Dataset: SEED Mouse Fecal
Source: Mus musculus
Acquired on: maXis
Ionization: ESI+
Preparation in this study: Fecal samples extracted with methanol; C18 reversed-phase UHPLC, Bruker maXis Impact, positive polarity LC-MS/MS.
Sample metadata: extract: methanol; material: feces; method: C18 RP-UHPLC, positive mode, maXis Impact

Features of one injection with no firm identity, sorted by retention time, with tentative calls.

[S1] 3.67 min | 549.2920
strong (>30%): 146.0812 [C6H12NO3+] 259.1651 [C12H23N2O4+] 263.1388 [C14H19N2O3+] 287.1599 [C13H23N2O5+]
medium (5-30%): 116.0706 [C5H10NO2+] 120.0809 [C8H10N+] 239.1752 [C13H23N2O2+] 260.1680 100.0759 [C5H10NO+] 264.1425 147.0840 241.1552 [C12H21N2O3+] 288.1634 267.1696 [C14H23N2O3+] 86.0967 [C5H12N+]
weak (<5%): 434.2282 [C22H32N3O6+]
Annotation?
Tentative composition C27H41N4O8+. Confidence 0.63.

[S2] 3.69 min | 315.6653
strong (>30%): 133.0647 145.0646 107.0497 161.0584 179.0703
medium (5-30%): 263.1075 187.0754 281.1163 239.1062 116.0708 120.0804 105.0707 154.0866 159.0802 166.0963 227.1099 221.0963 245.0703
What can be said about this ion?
Small ions: 107.0497 C7H7O+. No formula scored well. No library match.

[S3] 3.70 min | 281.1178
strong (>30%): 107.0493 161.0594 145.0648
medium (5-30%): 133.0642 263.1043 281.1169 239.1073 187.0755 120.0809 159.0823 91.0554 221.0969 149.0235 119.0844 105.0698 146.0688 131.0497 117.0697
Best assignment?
Neutral losses: C2H2O to 239.1073. Tentative formulas, best first: C18H17O3+ (58% of fragment height). Assuming C18H17O3+: main product ions: 239.1073 C16H15O2+, 221.0969 C16H13O+, 187.0755 C12H11O2+, 161.0594 C10H9O2+, 149.0235 C8H5O3+, 145.0648 C10H9O+, 133.0642 C9H9O+, 131.0497 C9H7O+, 117.0697 C9H9+, 107.0493 C7H7O+, 105.0698 C8H9+. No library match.

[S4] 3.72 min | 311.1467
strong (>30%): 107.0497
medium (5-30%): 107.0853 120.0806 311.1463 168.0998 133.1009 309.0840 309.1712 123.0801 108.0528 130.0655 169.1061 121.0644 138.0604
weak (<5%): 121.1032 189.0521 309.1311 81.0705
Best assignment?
Small ions: 133.1009 C10H13+, 130.0655 C9H8N+, 123.0801 C8H11O+, 120.0806 C8H10N+, 107.0853 C8H11+, 107.0497 C7H7O+. No formula scored well. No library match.

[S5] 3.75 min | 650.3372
strong (>30%): 247.1290 [C10H19N2O5+] 360.2135 [C16H30N3O6+] 263.1400 [C14H19N2O3+]
medium (5-30%): 388.2090 [C17H30N3O7+] 100.0753 [C5H10NO+] 274.1391 [C11H20N3O5+] 120.0814 [C8H10N+] 342.2033 [C16H28N3O5+] 250.1288 [C10H20NO6+] 229.1190 [C10H17N2O4+] 389.2140 248.1336 116.0702 [C5H10NO2+] 361.2194 316.1872 [C14H26N3O5+] 213.1609 206.1165 370.1986
What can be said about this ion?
Likely formula C31H47N5O10 ([M+H]+, ion C31H48N5O10+). Likely class: Carboxylic acids and derivatives. Confidence 0.79.

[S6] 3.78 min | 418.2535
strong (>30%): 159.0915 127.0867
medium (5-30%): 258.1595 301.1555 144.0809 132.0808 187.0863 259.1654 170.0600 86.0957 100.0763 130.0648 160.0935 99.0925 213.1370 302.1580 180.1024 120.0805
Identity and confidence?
Likely formula C22H32N4O4 ([M+H]+, ion C22H33N4O4+). The selected precursor is its M+1 isotope peak. Confidence 0.74.

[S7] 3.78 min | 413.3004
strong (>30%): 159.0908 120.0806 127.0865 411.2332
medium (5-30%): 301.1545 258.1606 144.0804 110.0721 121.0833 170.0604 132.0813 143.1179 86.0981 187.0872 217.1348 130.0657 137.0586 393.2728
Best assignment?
Small ions: 144.0804 C10H10N+, 143.1179 C7H15N2O+, 132.0813 C9H10N+, 130.0657 C9H8N+, 127.0865 C6H11N2O+, 120.0806 C8H10N+. Often a marker: 120.0806 (phenylalanine immonium); isomers are possible. No formula scored well. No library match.

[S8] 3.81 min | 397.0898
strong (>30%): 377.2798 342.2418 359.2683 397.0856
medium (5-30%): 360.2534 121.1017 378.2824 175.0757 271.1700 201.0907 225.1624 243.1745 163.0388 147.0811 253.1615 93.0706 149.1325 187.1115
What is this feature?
Tentative composition C19H18NaO8+. Another ion of the same compound would help confirm this. Some main peaks are unassigned, so the spectrum may be mixed.

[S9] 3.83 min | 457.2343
strong (>30%): 206.1179 [C12H16NO2+] 309.1820 [C16H25N2O4+] 126.0915 [C7H12NO+]
medium (5-30%): 144.1019 [C7H14NO2+] 292.1534 143.1181 [C7H15N2O+] 207.1200 291.1679 86.0965 [C5H12N+] 107.0495 [C7H7O+] 310.1848 229.1552 [C11H21N2O3+] 125.1068 [C7H13N2+] 457.2352 [C25H33N2O6+ (precursor)]
weak (<5%): 116.0685
Identity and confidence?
Tentative composition C25H33N2O6+. Confidence 0.50.
Ranked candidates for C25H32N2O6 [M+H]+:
  O=C(O)CCCN(CCCNC(=O)CCc1ccc(O)cc1)C(=O)CCc1ccc(O)cc1 (in silico) 12%
  not listed 88%

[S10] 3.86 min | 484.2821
strong (>30%): 206.1177 [C12H16NO2+] 318.2176 [C18H28N3O2+] 336.2291 [C18H30N3O3+]
medium (5-30%): 277.1909 [C16H25N2O2+] 207.1224 319.2109 337.2311 171.1503 107.0495 [C7H7O+] 110.0717 [C5H8N3+] 205.1325 438.2975 482.2868 156.0774 [C6H10N3O2+] 114.0917 [C6H12NO+] 149.0587
Which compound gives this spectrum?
[M+H]+ of C27H37N3O5; best candidate, uncertain: CC(=O)NCCCCN(CCCNC(=O)CCc1ccc(O)cc1)C(=O)CCc1ccc(O)cc1. Confidence 0.63.
Ranked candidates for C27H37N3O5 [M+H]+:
  CC(=O)NCCCCN(CCCNC(=O)CCc1ccc(O)cc1)C(=O)CCc1ccc(O)cc1 63%
  not listed 37%

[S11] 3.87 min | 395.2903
strong (>30%): 120.0809 [C8H10N+] 377.2793 [C22H37N2O3+ loss of H2O] 359.2697 [C22H35N2O2+ loss of 2 H2O] 342.2433 [C22H32NO2+ loss of 2 H2O + NH3] 147.0793 243.1755 86.0963 [C5H12N+]
medium (5-30%): 271.1688 395.2906 [C22H39N2O4+ (precursor)] 378.2803 360.2597 175.0754 [C11H11O2+] 151.0757 [C9H11O2+] 121.0842 253.1588 93.0704 [C7H9+] 121.0992 233.1664
Identity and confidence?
Likely formula C22H38N2O4 ([M+H]+, ion C22H39N2O4+). Confidence 0.82.
Ranked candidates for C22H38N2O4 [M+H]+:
  CCCCCC(O)C=CC1C(O)CC(=O)C1CC=CCC(=O)NCCCCN (in silico) 10%
  not listed 90%

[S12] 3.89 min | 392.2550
strong (>30%): 120.0812 [C8H10N+] 233.1647 [C14H21N2O+] 86.0963 [C5H12N+]
medium (5-30%): 344.1141 359.2677 342.2457 271.1724 377.2804 243.1755 215.1056 [C12H13N3O+•] 253.1584 [C18H21O+] 360.2530 163.0732 [C8H9N3O+•] 206.1172 [C12H16NO2+] 203.1108 130.0628 161.0960 [C11H13O+] 201.0931
Best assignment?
Likely formula C21H33N3O4 ([M+H]+, ion C21H34N3O4+). Confidence 0.77.
Ranked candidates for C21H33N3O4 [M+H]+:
  Ile-Phe-Leu, CCC(C)C(N)C(=O)NC(Cc1ccccc1)C(=O)NC(CC(C)C)C(=O)O 15%
  Phe-Leu-Leu, CC(C)CC(NC(=O)C(CC(C)C)NC(=O)C(N)Cc1ccccc1)C(=O)O 14%
  Leu-Phe-Leu, CC(C)CC(N)C(=O)NC(Cc1ccccc1)C(=O)NC(CC(C)C)C(=O)O 10%
  Phe-Ile-Leu, CCC(C)C(NC(=O)C(N)Cc1ccccc1)C(=O)NC(CC(C)C)C(=O)O 6%
  Ile-Phe-Ile, CCC(C)C(N)C(=O)NC(Cc1ccccc1)C(=O)NC(C(=O)O)C(C)CC 5%
  not listed 50%

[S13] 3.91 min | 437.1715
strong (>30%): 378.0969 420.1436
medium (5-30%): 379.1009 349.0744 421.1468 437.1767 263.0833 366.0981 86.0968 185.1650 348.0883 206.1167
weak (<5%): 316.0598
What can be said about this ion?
Neutral losses: C3H9N to 378.0969. Small ions: 86.0968 C5H12N+. No formula scored well. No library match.

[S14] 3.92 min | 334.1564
strong (>30%): 130.0649 [C9H8N+] 144.0807 [C10H10N+] 332.1603
medium (5-30%): 188.0682 146.0630 257.1052 110.0706 [C5H8N3+] 258.1130 164.1092 332.2112 314.1510 257.0752 120.0827 91.0553 212.0789 186.0996 145.0785
weak (<5%): 166.0551
What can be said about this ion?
Likely formula C20H19N3O2 ([M+H]+, ion C20H20N3O2+). Likely class: Indoles and derivatives. A better scan would help confirm this. Confidence 0.92.
Ranked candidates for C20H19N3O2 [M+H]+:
  O=C(O)C(Cc1c[nH]c2ccccc12)NCc1c[nH]c2ccccc12 30%
  CC1(OC(=O)C(N)Cc2c[nH]c3ccccc23)C=Nc2ccccc21 4%
  not listed 66%

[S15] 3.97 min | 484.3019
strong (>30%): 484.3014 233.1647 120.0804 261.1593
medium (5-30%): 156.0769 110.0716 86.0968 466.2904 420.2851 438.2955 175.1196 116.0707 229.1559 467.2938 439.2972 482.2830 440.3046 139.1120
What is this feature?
Neutral losses: H2O to 466.2904, CH2O2 to 438.2955, CH2O2 + H2O to 420.2851. Tentative formulas, best first: C24H42N3O7+ (78% of fragment height). If right, neutral C24H41N3O7, [M+H]+. Assuming C24H42N3O7+: fragment formulas: 466.2904 C24H40N3O6+, 438.2955 C23H40N3O5+, 420.2851 C23H38N3O4+, 261.1593 C15H21N2O2+, 233.1647 C14H21N2O+, 156.0769 C6H10N3O2+, 139.1120 C9H15O+, 120.0804 C8H10N+, 116.0707 C5H10NO2+, 110.0716 C5H8N3+, 86.0968 C5H12N+. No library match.

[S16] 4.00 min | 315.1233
strong (>30%): 133.0647 [C9H9O+] 107.0495 [C7H7O+] 145.0638
medium (5-30%): 277.0856 231.0796 [C17H11O+ loss of CH8O4] 249.0906 [C17H13O2+ loss of CH6O3] 105.0695 [C8H9+] 259.0757 156.0769 159.0802 [C11H11O+] 295.0966 149.0583 221.0982 123.0451 [C7H7O2+] 108.0516 263.1068 248.0834 147.0428
Identity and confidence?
Likely formula C18H18O5 ([M+H]+, ion C18H19O5+). Confidence 0.81.
Ranked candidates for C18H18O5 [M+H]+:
  5-Hydroxyenterolactone, O=C1OCC(Cc2cccc(O)c2)C1Cc1cc(O)cc(O)c1 5%
  6-Hydroxyenterolactone, O=C1OCC(Cc2cccc(O)c2)C1Cc1cc(O)ccc1O 5%
  4'-Hydroxyenterolactone, O=C1OCC(Cc2ccc(O)c(O)c2)C1Cc1cccc(O)c1 5%
  4-Hydroxyenterolactone, O=C1OCC(Cc2cccc(O)c2)C1Cc1ccc(O)c(O)c1 5%
  7-Hydroxyenterolactone, O=C1OCC(Cc2cccc(O)c2)C1C(O)c1cccc(O)c1 3%
  not listed 77%

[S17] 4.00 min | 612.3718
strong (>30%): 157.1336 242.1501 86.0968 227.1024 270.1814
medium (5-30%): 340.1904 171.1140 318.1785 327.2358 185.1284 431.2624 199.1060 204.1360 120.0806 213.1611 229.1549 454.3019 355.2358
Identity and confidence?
Small ions: 157.1336 C8H17N2O+, 120.0806 C8H10N+, 86.0968 C5H12N+. Often a marker: 120.0806 (phenylalanine immonium), 86.0968 (leucine or isoleucine immonium); isomers are possible. No formula scored well. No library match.

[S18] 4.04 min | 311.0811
strong (>30%): 156.0768 [C6H10N3O2+] 108.0446 [C6H6NO+] 156.0112 [C6H6NO2S+]
medium (5-30%): 92.0498 [C6H6N+] 311.0805 [C12H15N4O4S+ (precursor)] 154.0608 [C6H8N3O2+] 245.1029 [C12H13N4O2+ loss of H2O2S] 173.0582 218.0227 [C6H8N3O4S+ loss of C6H7N] 157.0794 155.0686
weak (<5%): 230.0796 127.0501 [C5H7N2O2+]
What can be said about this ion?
[M+H]+ of C12H14N4O4S, probably Sulfadimethoxine, COc1cc(NS(=O)(=O)c2ccc(N)cc2)nc(OC)n1. Likely class: Benzene and substituted derivatives. Confidence 0.79.
Ranked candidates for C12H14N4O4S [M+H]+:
  Sulfadimethoxine, COc1cc(NS(=O)(=O)c2ccc(N)cc2)nc(OC)n1 79%
  sulphamoprine, COc1cc(OC)nc(NS(=O)(=O)c2ccc(N)cc2)n1 9%
  Sulfadoxine, COc1ncnc(NS(=O)(=O)c2ccc(N)cc2)c1OC 5%
  not listed 7%

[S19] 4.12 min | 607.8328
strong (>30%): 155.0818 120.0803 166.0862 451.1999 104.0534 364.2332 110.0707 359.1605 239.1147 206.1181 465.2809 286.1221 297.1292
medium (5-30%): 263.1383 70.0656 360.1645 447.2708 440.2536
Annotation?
Small ions: 155.0818 C7H11N2O2+, 70.0656 C4H8N+. Often a marker: 70.0656 (proline immonium); isomers are possible. No formula scored well. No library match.

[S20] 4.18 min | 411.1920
strong (>30%): 177.0544 [C10H9O3+ feruloyl acylium] 147.0437 [C9H7O2+ coumaroyl acylium] 145.0284 [C9H5O2+]
medium (5-30%): 178.0587 235.1440 [C13H19N2O2+] 265.1543 [C14H21N2O3+] 218.1173 [C13H16NO2+]
weak (<5%): 148.0475 146.0323 149.0597 [C9H9O2+] 117.0326 [C8H5O+]
Which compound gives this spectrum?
[M+H]+ of C23H26N2O5, probably COc1cc(C=CC(=O)NCCCCNC(=O)C=Cc2ccc(O)cc2)ccc1O. Likely class: Cinnamic acids and derivatives. Confidence 0.72.
Ranked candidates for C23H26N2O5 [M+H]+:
  COc1cc(C=CC(=O)NCCCCNC(=O)C=Cc2ccc(O)cc2)ccc1O 72%
  Coumaroyl feruloylputrescine, COc1cc(C=CC(=O)N(CCCCN)C(=O)C=Cc2ccc(O)cc2)ccc1O 4%
  not listed 24%

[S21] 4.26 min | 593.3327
strong (>30%): 343.1656 [C19H23N2O4+] 344.1723 [C19H24N2O4+•] 593.3330 [C33H45N4O6+ (precursor)] 468.2493 [C26H34N3O5+]
medium (5-30%): 345.1776 469.2549 591.3181 470.2619 466.2332 [C26H32N3O5+] 467.2408
Which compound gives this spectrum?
Likely formula C33H44N4O6 ([M+H]+, ion C33H45N4O6+). Likely class: Tetrapyrroles and derivatives. Confidence 0.88.
Ranked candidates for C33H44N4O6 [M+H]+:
  CCC1=C(C)C(=O)NC1CC1=NC(=Cc2[nH]c(CC3NC(=O)C(CC)C3C)c(C)c2CCC(=O)O)C(CCC(=O)O)=C1C (in silico) 12%
  CCC=C(C)C(Cc1[nH]c(C=C2N=C(CC3NC(=O)C(C)=C3CC)C(C)=C2CCC(=O)O)c(CCC(=O)O)c1C)NC=O 4%
  not listed 84%

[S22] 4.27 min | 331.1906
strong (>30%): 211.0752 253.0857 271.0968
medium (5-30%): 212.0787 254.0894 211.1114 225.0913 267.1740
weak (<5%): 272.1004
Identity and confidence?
Ion formula C20H27O4+; adduct and structure open. A better scan would help confirm this. Some main peaks are unassigned, so the spectrum may be mixed.

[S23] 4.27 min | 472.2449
strong (>30%): 180.1025 [C10H14NO2+] 351.1836 [C22H25NO3+•] 333.1735 [C22H23NO2+•] 369.1952
medium (5-30%): 433.1571 181.1037 347.1617 352.1853 120.0806 [C8H10N+] 137.0589 [C8H9O2+] 247.0863 [C16H11N2O+] 147.1156 183.0942 201.1258 [C12H15N3+•] 86.0983 451.1672 140.0683 349.1672 [C22H23NO3+•]
Best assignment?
Tentative composition C25H34N3O6+. Another ion of the same compound would help confirm this. Confidence 0.60.

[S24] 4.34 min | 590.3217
strong (>30%): 206.1176 [C12H16NO2+] 343.1653 [C19H23N2O4+] 424.2604 [C25H34N3O3+] 277.1913 [C16H25N2O2+] 442.2695 [C25H36N3O4+] 344.1713
medium (5-30%): 425.2588 [C29H33N2O+] 396.2144 [C19H30N3O6+] 249.1591 [C14H21N2O2+] 239.1026 [C11H15N2O4+] 207.1210 239.0678 443.2748 590.3243 [C34H44N3O6+ (precursor)] 278.1943 283.1290 [C13H19N2O5+] 220.1339 [C13H18NO2+] 267.0985 [C12H15N2O5+]
Best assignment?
Tentative composition C34H44N3O6+. Confidence 0.57.
Ranked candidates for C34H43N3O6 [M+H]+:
  O=C(CCc1ccc(O)cc1)NCCCCN(CCCNC(=O)CCc1ccc(O)cc1)C(=O)CCc1ccc(O)cc1 (in silico) 14%
  not listed 86%

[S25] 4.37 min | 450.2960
strong (>30%): 450.2962 [C24H40N3O5+ (precursor)] 404.2923 [C23H38N3O3+ loss of CH2O2] 110.0709 [C5H8N3+]
medium (5-30%): 156.0765 [C6H10N3O2+] 405.2946 134.0264 95.0868 447.2739 406.3078 [C23H40N3O3+ loss of CO2]
weak (<5%): 120.0823 195.1360 [C10H17N3O+•] 119.0857 [C9H11+] 279.2322 [C18H31O2+] 88.0224 107.0860 [C8H11+] 159.1150 432.2441 136.0627
Which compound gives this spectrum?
Likely formula C24H39N3O5 ([M+H]+, ion C24H40N3O5+). Likely class: Carboxylic acids and derivatives. A better scan would help confirm this. Confidence 0.75.
